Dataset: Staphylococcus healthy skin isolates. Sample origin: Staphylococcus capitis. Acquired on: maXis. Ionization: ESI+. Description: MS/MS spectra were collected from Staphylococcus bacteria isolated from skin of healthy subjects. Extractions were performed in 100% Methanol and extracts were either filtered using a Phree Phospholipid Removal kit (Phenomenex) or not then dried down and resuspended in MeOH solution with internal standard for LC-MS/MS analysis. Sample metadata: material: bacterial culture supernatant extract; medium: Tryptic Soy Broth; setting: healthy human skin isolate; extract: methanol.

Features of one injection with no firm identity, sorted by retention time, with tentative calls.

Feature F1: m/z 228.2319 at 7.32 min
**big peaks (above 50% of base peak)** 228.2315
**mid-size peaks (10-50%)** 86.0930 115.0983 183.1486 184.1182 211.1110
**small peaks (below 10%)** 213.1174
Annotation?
Best ion formula, uncertain: C14H30NO+. A better scan would help confirm this.

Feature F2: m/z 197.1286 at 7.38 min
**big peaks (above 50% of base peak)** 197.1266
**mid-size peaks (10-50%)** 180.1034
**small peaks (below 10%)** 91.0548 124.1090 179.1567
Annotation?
Best ion formula, uncertain: C10H17N2O2+. (p = 0.54).
Candidates for C10H16N2O2 [M+H]+, with the chance of each: 2-amino-2-(1,2,4,5-tetramethylpyrrol-3-yl)acetic acid, Cc1c(C(N)C(=O)O)c(C)n(C)c1C: 0.14; none of these: 0.86
Peak formulas, by exact mass: 197.1266: C10H17N2O2+ precursor; 180.1034: C10H14NO2+; 91.0548: C7H7+

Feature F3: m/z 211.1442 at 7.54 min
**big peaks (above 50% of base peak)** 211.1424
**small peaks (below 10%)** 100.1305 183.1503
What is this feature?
Likely formula C11H18N2O2 ([M+H]+, ion C11H19N2O2+). A better scan would help confirm this. (p = 0.86).
Candidates for C11H18N2O2 [M+H]+, with the chance of each: Cyclo(proline-leucine), CC(C)CC1NC(=O)C2CCCN2C1=O: 0.37; CCCCC1NC(=O)C2CCCN2C1=O: 0.16; none of these: 0.47
Peak formulas, by exact mass: 211.1424: C11H19N2O2+ precursor; 183.1503: C10H19N2O+

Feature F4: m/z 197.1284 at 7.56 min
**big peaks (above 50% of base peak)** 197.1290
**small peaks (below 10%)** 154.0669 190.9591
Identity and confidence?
Best ion formula, uncertain: C10H17N2O2+. A better scan would help confirm this.

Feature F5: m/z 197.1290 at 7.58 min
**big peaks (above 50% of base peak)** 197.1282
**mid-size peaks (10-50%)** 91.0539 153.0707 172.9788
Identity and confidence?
Best ion formula, uncertain: C10H17N2O2+.

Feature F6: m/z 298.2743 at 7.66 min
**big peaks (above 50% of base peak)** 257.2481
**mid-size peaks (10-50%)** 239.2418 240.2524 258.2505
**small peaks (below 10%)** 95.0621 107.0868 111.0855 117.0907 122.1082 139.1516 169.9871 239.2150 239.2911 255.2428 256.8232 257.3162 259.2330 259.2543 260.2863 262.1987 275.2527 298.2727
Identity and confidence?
Best ion formula, uncertain: C18H36NO2+. (p = 0.68).
Peak formulas, by exact mass: 298.2727: C18H36NO2+ precursor; 257.2481: C16H33O2+; 117.0907: C6H13O2+; 107.0868: C8H11+

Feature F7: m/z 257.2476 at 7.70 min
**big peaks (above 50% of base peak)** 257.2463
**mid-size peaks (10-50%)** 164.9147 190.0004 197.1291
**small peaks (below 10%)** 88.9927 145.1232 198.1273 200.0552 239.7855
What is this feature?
The ion is C16H33O2+. A better scan would help confirm this.

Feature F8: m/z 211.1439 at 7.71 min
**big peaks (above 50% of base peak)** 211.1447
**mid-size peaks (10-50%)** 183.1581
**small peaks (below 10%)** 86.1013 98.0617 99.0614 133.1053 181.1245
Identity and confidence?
Best ion formula, uncertain: C11H19N2O2+. A better scan would help confirm this.

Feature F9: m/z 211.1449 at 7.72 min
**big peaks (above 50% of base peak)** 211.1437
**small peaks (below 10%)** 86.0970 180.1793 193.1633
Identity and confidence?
The ion is C11H19N2O2+. A better scan would help confirm this. (p = 0.93).
Peak formulas, by exact mass: 211.1437: C11H19N2O2+ precursor; 86.0970: C5H12N+

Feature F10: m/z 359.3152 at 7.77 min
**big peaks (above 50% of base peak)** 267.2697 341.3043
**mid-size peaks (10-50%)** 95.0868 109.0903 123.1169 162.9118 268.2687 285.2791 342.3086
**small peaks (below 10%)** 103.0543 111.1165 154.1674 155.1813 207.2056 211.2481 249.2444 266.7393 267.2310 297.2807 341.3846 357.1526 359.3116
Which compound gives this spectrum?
A weak lead: MG 18:0, C21H42O4, [M+H]+. (p = 0.65).
Peak formulas, by exact mass: 359.3116: C21H43O4+ precursor; 341.3043: C21H41O3+; 297.2807: C19H37O2+; 285.2791: C18H37O2+; 267.2697: C18H35O+; 123.1169: C9H15+; 111.1165: C8H15+; 95.0868: C7H11+

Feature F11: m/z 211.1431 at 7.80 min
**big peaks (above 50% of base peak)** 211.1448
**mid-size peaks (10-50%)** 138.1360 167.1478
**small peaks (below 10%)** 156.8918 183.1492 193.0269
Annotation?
Best ion formula, uncertain: C11H19N2O2+.

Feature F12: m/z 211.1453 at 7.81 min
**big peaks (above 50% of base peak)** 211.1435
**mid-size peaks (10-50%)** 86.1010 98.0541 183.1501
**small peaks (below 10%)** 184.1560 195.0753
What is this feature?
The ion is C11H19N2O2+. A better scan would help confirm this.

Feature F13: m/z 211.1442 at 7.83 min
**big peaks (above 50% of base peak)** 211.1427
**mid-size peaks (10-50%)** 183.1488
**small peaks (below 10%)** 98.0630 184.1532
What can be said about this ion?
Likely formula C11H18N2O2 ([M+H]+, ion C11H19N2O2+). (p = 0.84).
Candidates for C11H18N2O2 [M+H]+, with the chance of each: Cyclo(proline-leucine), CC(C)CC1NC(=O)C2CCCN2C1=O: 0.36; none of these: 0.64
Peak formulas, by exact mass: 211.1427: C11H19N2O2+ precursor; 183.1488: C10H19N2O+

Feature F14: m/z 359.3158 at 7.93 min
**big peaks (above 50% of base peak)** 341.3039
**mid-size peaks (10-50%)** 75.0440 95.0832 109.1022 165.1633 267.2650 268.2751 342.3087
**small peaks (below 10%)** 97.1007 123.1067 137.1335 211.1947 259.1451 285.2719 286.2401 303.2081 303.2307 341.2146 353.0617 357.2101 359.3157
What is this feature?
A weak lead: MG 18:0, C21H42O4, [M+H]+. (p = 0.65).
Peak formulas, by exact mass: 359.3157: C21H43O4+ precursor; 341.3039: C21H41O3+; 267.2650: C18H35O+; 165.1633: C12H21+; 137.1335: C10H17+; 109.1022: C8H13+; 97.1007: C7H13+; 75.0440: C3H7O2+

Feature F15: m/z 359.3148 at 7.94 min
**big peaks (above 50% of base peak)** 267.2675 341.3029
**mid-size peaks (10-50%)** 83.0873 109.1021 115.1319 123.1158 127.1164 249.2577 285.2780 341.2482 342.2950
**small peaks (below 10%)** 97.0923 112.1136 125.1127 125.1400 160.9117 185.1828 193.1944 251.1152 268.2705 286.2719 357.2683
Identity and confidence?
A weak lead: MG 18:0, C21H42O4, [M+H]+. (p = 0.66).
Peak formulas, by exact mass: 341.3029: C21H41O3+; 285.2780: C18H37O2+; 267.2675: C18H35O+; 249.2577: C18H33+; 193.1944: C14H25+; 123.1158: C9H15+; 109.1021: C8H13+; 83.0873: C6H11+
